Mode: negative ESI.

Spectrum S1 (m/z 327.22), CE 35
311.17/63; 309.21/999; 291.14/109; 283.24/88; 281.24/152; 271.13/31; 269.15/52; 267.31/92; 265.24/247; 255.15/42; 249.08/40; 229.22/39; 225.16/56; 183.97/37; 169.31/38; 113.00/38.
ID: Best ion formula, uncertain: C18H31O5-. The call may need more than this one scan. RT = 75.4 min

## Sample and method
Acquired on: LTQ-FT (Thermo Fisher Scientific)
Run details: a blank or control run
Data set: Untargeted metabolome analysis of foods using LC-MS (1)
